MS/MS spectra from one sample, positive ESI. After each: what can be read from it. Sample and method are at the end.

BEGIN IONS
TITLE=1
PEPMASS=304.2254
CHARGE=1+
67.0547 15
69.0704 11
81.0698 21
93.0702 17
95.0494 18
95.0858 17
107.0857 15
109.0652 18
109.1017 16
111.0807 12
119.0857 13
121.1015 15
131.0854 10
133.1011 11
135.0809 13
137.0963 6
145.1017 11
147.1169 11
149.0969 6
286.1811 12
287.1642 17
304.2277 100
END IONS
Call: Best ion formula, uncertain: C19H30NO2+. Another ion of the same compound would help confirm this. RT 4.0 min.
Peaks: 304.2277: C19H30NO2+ (precursor); 149.0969: C10H13O+; 147.1169: C11H15+; 145.1017: C11H13+; 137.0963: C9H13O+; 135.0809: C9H11O+; 133.1011: C10H13+; 131.0854: C10H11+; 121.1015: C9H13+; 119.0857: C9H11+; 111.0807: C7H11O+; 109.1017: C8H13+; 109.0652: C7H9O+; 107.0857: C8H11+; 95.0858: C7H11+; 95.0494: C6H7O+; 93.0702: C7H9+; 81.0698: C6H9+; 69.0704: C5H9+; 67.0547: C5H7+

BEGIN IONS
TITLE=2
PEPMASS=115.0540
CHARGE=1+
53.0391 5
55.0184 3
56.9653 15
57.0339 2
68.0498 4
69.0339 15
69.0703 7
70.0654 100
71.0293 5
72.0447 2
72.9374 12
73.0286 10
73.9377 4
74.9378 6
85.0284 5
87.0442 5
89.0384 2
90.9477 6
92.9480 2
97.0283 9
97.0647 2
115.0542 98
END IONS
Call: Formula: undetermined. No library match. RT 3.9 min.

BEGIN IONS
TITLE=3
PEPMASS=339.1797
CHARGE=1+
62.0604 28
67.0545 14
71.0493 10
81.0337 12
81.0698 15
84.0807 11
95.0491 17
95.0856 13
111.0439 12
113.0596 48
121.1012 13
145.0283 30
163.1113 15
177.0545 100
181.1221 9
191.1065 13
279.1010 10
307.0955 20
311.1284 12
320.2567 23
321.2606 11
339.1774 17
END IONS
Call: By mass alone: 163.1113 C11H15O+, 121.1012 C9H13+, 113.0596 C6H9O2+, 111.0439 C6H7O2+, 95.0856 C7H11+, 95.0491 C6H7O+, 84.0807 C5H10N+, 81.0698 C6H9+, 81.0337 C5H5O+, 71.0493 C4H7O+, 67.0545 C5H7+, 62.0604 C2H8NO+. Formula: undetermined. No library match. RT 3.9 min.

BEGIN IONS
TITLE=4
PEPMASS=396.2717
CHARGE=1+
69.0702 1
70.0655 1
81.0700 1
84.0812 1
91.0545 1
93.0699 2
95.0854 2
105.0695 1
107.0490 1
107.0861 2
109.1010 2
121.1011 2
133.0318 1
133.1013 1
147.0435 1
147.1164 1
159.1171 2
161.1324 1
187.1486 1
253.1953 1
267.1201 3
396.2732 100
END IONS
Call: Best ion formula, uncertain: C22H38NO5+. RT 3.9 min.
Peaks: 396.2732: C22H38NO5+ (precursor); 253.1953: C19H25+; 187.1486: C14H19+; 161.1324: C12H17+; 159.1171: C12H15+; 147.1164: C11H15+; 147.0435: C9H7O2+; 133.1013: C10H13+; 121.1011: C9H13+; 109.1010: C8H13+; 107.0861: C8H11+; 107.0490: C7H7O+; 105.0695: C8H9+; 95.0854: C7H11+; 93.0699: C7H9+; 91.0545: C7H7+; 84.0812: C5H10N+; 81.0700: C6H9+; 70.0655: C4H8N+; 69.0702: C5H9+

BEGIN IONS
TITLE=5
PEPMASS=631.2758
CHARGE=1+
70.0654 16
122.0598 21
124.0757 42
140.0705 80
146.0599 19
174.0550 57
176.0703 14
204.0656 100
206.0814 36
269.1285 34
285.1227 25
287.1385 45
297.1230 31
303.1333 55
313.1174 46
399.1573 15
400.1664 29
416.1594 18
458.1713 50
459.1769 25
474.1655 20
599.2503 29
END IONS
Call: [M+H]+ of C34H38N4O8; a weak lead is C=CC1=C(C)C(=Cc2[nH]c(C3c4[nH]c(CC5NC(=O)C(C)=C5CCO)c(C)c4C(=O)C3C(=O)OC)c(CCC(=O)O)c2C)NC1=O or something close to it. RT 3.9 min.
Peaks: 599.2503: C33H35N4O7+ (loss of CH4O); 474.1655: C26H24N3O6+; 459.1769: C23H27N2O8+; 458.1713: C26H24N3O5+; 416.1594: C24H22N3O4+; 313.1174: C17H17N2O4+; 303.1333: C16H19N2O4+; 297.1230: C17H17N2O3+; 287.1385: C16H19N2O3+; 285.1227: C16H17N2O3+; 269.1285: C16H17N2O2+; 206.0814: C11H12NO3+; 204.0656: C11H10NO3+; 176.0703: C10H10NO2+; 174.0550: C10H8NO2+; 146.0599: C9H8NO+; 140.0705: C7H10NO2+; 124.0757: C7H10NO+; 122.0598: C7H8NO+; 70.0654: C4H8N+
Ranked candidates for C34H38N4O8 [M+H]+: C=CC1=C(C)C(=Cc2[nH]c(C3c4[nH]c(CC5NC(=O)C(C)=C5CCO)c(C)c4C(=O)C3C(=O)OC)c(CCC(=O)O)c2C)NC1=O (0.33); C=CC1=C(C)C(c2[nH]c(C3c4[nH]c(Cc5[nH]c(C=O)c(C)c5CCO)c(C)c4C(=O)C3C(=O)OC)c(CCC(=O)O)c2C)NC1=O (0.03); something else (0.64)

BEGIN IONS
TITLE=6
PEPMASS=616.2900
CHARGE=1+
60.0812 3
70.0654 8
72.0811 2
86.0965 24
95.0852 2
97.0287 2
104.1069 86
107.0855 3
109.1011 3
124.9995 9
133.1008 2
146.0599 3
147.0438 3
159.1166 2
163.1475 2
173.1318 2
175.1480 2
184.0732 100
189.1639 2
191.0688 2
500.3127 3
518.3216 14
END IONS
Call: By mass alone: 104.1069 C5H14NO+, 86.0965 C5H12N+, 70.0654 C4H8N+. Formula: undetermined. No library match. RT 3.9 min.

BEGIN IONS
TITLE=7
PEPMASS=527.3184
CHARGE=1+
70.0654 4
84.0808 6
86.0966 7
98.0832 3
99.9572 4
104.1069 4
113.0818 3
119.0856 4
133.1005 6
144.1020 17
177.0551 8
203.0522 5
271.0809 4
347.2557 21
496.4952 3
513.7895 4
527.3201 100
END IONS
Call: Neutral losses: C6H12O6 to 347.2557. By mass alone: 144.1020 C7H14NO2+, 133.1005 C10H13+, 119.0856 C9H11+, 113.0818 C4H9N4+, 104.1069 C5H14NO+, 86.0966 C5H12N+, 84.0808 C5H10N+, 70.0654 C4H8N+. Formula: undetermined. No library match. RT 3.9 min.

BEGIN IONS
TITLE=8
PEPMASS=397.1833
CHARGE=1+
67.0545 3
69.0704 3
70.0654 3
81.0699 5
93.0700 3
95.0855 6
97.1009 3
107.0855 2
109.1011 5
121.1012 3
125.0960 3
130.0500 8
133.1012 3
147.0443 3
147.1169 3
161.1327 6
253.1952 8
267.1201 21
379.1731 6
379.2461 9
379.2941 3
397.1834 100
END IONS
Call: Neutral losses: H2O to 379.1731. By mass alone: 161.1327 C12H17+, 147.1169 C11H15+, 133.1012 C10H13+, 130.0500 C5H8NO3+, 125.0960 C8H13O+, 121.1012 C9H13+, 109.1011 C8H13+, 107.0855 C8H11+, 97.1009 C7H13+, 95.0855 C7H11+, 93.0700 C7H9+, 81.0699 C6H9+, 70.0654 C4H8N+, 69.0704 C5H9+, 67.0545 C5H7+. Formula: undetermined. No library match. RT 3.9 min.

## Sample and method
Source given for the study: C57BL/6N
MS platform: Q Exactive
Preparation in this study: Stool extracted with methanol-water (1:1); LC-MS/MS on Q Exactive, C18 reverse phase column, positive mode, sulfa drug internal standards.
Run details: method: C18 reverse phase, positive mode, Q Exactive; material: control food; latitude and longitude as deposited: 42.06 N, 87.67 W; time: surgery; extract: methanol-water (1:1)
Title: ONR Primary - Stool
